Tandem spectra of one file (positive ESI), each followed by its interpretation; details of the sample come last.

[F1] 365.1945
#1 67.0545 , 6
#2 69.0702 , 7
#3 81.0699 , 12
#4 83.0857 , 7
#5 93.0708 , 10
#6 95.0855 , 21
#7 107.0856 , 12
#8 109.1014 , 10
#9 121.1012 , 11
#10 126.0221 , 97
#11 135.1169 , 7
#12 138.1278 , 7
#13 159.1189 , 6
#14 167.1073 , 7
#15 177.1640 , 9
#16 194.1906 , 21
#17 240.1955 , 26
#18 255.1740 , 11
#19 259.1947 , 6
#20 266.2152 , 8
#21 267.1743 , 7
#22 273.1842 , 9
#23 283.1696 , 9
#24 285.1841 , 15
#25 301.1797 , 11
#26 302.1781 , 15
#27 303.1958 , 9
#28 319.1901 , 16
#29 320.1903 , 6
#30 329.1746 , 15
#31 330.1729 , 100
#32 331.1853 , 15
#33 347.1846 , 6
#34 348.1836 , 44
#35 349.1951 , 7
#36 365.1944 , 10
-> Precursor loses 2 H2O to 329.1746, CH2O2 to 319.1901, CH2O2 + H2O to 301.1797. Ion formula probably C20H29O6+. Some main peaks are unassigned, so the spectrum may be mixed. Retention time: 3.6 min.

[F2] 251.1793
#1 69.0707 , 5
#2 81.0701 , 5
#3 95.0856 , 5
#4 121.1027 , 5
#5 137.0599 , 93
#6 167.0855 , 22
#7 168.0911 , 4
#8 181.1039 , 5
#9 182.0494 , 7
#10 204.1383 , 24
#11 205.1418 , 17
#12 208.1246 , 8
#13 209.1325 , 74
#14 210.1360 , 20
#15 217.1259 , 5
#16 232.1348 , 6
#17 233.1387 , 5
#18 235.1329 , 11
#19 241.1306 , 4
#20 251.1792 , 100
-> Precursor loses C3H6 to 209.1325. Fragments with one fitting formula: 95.0856 C7H11+, 81.0701 C6H9+. Retention time: 3.6 min.

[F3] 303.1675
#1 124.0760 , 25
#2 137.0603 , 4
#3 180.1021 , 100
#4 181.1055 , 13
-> C17H23N2O3+; most likely C17H22N2O3 as [M+H]+. No structure assigned. Estimated probability 0.73. Retention time: 3.7 min.

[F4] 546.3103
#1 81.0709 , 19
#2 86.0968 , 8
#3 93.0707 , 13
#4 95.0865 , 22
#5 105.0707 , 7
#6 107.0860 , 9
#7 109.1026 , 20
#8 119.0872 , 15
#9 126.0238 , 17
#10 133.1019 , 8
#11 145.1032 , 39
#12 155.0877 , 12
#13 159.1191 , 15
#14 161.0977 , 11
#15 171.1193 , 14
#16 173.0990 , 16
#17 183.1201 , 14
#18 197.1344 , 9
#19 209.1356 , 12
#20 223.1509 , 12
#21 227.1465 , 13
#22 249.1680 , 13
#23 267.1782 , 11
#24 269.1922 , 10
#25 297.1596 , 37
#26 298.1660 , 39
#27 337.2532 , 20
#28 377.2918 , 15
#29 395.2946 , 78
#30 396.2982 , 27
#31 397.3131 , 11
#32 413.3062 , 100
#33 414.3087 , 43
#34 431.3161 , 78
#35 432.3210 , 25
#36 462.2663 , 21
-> Ion formula probably C27H48NO8S+. Estimated probability 0.54. Retention time: 3.7 min.

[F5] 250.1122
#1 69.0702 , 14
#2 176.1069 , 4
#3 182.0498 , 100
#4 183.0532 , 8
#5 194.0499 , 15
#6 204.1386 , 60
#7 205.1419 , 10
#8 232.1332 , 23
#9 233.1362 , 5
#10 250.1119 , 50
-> Precursor loses C4H8 to 194.0499, C5H8 to 182.0498. Tentatively N-(3-methylbut-2-enyl)-2-methylsulfanyl-7H-purin-6-amine, CSc1nc(NCC=C(C)C)c2[nH]cnc2n1 (C11H15N5S, [M+H]+). Class: Imidazopyrimidines. Estimated probability 0.69. Retention time: 3.7 min.
Candidates for C11H15N5S [M+H]+, with the chance of each: N-(3-methylbut-2-enyl)-2-methylsulfanyl-7H-purin-6-amine, CSc1nc(NCC=C(C)C)c2[nH]cnc2n1, p=0.69; not listed, p=0.31

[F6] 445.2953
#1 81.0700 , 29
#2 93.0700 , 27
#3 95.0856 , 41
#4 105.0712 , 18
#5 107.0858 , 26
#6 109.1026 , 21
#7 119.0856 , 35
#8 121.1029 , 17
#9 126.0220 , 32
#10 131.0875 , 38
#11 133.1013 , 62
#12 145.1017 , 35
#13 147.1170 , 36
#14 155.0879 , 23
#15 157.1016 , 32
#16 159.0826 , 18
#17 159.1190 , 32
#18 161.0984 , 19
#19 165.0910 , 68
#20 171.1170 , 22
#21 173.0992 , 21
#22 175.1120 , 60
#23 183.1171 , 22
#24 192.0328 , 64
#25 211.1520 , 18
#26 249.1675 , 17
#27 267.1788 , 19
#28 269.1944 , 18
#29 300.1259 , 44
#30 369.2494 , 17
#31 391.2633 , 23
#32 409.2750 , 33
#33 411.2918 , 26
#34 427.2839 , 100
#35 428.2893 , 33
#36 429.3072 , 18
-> Precursor loses H2O to 427.2839, 2 H2O to 409.2750, 3 H2O to 391.2633. Ion formula C27H41O5+; adduct and structure open. Retention time: 3.7 min.

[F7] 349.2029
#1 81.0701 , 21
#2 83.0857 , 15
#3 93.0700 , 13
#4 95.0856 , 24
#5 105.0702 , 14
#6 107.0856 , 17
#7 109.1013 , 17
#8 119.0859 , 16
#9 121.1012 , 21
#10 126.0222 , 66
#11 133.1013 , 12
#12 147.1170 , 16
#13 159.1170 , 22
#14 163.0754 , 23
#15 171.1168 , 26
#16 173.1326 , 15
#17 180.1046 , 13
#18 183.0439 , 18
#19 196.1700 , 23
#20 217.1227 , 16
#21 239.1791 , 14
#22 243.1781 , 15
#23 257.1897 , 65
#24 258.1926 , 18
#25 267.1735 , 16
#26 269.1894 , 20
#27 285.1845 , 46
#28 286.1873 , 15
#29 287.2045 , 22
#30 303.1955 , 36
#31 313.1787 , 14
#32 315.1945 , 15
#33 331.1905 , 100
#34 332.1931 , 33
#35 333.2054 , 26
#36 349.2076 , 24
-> C20H29O5+; most likely C20H28O5 as [M+H]+. No structure assigned. Estimated probability 0.87. Retention time: 3.7 min.

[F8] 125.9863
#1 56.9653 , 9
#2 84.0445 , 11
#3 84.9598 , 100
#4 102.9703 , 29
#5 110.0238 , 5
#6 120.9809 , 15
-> Probably not a sample metabolite as such: calcium adduct ion, CaC3H4NO2+. Estimated probability 0.65. Retention time: 3.7 min.

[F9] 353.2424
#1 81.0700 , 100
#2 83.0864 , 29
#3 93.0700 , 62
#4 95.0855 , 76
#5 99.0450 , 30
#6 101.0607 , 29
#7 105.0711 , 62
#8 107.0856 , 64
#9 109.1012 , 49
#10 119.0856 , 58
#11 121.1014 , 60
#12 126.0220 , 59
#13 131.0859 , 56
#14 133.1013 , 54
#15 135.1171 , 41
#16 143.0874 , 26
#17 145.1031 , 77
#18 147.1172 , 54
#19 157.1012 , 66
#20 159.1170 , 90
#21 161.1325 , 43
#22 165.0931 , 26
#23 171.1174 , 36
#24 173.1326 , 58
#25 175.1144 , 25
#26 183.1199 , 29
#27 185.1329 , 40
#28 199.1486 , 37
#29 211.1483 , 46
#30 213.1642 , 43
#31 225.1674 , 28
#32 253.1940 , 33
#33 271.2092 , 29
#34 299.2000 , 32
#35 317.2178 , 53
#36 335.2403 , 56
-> Fragments with one fitting formula: 159.1170 C12H15+, 95.0855 C7H11+, 81.0700 C6H9+. Retention time: 3.7 min.

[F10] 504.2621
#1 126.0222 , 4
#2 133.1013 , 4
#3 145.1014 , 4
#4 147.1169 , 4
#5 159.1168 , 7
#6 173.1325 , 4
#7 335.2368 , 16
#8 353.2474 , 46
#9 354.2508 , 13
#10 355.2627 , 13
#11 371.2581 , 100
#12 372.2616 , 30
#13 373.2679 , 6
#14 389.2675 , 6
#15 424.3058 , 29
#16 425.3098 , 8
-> Precursor loses SO3 to 424.3058. Ion formula probably C24H42NO8S+. Retention time: 3.7 min.

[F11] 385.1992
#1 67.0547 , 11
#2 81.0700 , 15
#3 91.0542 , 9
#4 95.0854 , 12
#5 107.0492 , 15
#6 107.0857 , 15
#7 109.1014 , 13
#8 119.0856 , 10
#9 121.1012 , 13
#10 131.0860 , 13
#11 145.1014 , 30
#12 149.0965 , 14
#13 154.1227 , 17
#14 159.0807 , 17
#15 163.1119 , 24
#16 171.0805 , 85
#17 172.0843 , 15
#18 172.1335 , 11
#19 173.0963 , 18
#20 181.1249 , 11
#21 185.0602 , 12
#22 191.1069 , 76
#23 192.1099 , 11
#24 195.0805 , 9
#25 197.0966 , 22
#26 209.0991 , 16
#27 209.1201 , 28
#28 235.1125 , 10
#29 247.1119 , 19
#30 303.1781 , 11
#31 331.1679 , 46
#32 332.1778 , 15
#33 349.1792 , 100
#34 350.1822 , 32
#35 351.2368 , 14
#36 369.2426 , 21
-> Precursor loses 2 H2O to 349.1792, 3 H2O to 331.1679. Ion formula probably C23H29O5+. Estimated probability 0.90. Retention time: 3.7 min.

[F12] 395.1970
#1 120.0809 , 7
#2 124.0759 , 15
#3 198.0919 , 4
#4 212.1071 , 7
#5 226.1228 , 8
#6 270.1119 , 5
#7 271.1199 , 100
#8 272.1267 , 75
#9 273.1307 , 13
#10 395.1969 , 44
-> Ion formula probably C23H27N2O4+. Estimated probability 0.81. Retention time: 3.7 min.

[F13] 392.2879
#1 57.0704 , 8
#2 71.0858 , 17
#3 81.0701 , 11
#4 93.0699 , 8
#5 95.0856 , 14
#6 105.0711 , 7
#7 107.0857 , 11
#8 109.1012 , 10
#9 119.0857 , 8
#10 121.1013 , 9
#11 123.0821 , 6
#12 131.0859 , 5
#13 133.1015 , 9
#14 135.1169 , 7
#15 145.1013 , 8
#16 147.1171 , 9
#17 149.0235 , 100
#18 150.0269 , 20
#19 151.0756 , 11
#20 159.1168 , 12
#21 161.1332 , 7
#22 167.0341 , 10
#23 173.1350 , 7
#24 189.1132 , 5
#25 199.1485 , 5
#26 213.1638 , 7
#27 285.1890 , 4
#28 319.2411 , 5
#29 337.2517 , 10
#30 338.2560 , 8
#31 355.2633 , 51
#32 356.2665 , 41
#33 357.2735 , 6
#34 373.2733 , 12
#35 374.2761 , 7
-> Precursor loses 2 H2O to 356.2665. Ion formula C24H39O4+; adduct and structure open. Class: Steroids and steroid derivatives. The selected precursor is its M+1 isotope peak. Estimated probability 0.97. Retention time: 3.7 min.

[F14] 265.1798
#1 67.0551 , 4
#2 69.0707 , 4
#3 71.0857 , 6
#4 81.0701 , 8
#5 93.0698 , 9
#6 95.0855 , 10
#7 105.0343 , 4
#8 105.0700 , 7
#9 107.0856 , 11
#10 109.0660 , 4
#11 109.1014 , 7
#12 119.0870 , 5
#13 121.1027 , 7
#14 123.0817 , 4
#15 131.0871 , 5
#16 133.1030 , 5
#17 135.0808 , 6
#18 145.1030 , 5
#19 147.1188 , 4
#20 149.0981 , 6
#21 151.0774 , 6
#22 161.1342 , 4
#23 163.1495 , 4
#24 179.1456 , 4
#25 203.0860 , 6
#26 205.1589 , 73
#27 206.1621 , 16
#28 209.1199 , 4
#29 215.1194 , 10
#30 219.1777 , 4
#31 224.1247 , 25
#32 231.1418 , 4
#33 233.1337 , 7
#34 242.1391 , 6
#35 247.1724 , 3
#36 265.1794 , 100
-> Precursor loses C2H4O2 to 205.1589. Ion formula C16H25O3+; adduct and structure open. A better scan would help confirm this. Estimated probability 0.98. Retention time: 3.7 min.

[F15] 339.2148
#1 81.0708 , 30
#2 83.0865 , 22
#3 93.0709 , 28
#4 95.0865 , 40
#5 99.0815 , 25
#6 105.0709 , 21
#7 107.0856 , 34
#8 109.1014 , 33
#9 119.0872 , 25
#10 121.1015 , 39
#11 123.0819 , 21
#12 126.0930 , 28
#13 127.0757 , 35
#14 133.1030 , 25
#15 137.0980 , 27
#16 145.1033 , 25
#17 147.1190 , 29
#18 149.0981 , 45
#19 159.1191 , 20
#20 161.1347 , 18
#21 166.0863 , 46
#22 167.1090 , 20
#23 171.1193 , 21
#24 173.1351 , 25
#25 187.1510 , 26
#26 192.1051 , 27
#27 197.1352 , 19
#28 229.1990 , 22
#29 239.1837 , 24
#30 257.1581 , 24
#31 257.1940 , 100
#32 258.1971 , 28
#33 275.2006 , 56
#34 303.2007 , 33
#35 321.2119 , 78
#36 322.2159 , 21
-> Precursor loses CH2O2 + H2O to 275.2006. Ion formula probably C19H31O5+. This ion alone may not settle the call. Some main peaks are unassigned, so the spectrum may be mixed. Retention time: 3.7 min.

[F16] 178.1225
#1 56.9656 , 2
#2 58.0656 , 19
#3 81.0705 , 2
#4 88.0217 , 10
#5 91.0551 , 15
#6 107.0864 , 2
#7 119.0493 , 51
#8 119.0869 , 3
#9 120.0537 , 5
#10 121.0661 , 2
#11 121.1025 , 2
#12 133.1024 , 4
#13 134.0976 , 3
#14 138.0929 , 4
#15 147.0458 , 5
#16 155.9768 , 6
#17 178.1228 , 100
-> Precursor loses C3H9N to 119.0493. Ion formula C11H16NO+; adduct and structure open. A better scan would help confirm this. Estimated probability 0.98. Retention time: 3.8 min.
Candidates for C11H16NO [M]+, with the chance of each: (2-formylphenyl)methyl-trimethylazanium, C[N+](C)(C)Cc1ccccc1C=O, p=0.14; trimethyl(phenacyl)azanium, C[N+](C)(C)CC(=O)c1ccccc1, p=0.08; (3-formylphenyl)methyl-trimethylazanium, C[N+](C)(C)Cc1cccc(C=O)c1, p=0.05; not listed, p=0.73

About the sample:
Sample origin: Mus musculus
MS platform: Q-Exactive
Study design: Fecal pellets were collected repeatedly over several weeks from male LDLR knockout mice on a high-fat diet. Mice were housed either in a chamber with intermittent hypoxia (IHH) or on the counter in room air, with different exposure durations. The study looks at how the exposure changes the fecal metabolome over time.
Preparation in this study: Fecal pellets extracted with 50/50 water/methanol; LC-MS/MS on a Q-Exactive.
Cage: 9
Latitude and longitude as deposited: 32.84 N, 117.26 W
Extract: 50/50 water/methanol
Medium: high-fat diet
Setting: In chamber
Genotype: LDLR knockout
Material: feces
Treatment: intermittent hypoxia (IHH)
Time: collection 2
Dose: 4 weeks
Dataset: Mouse Fecal Metabolites
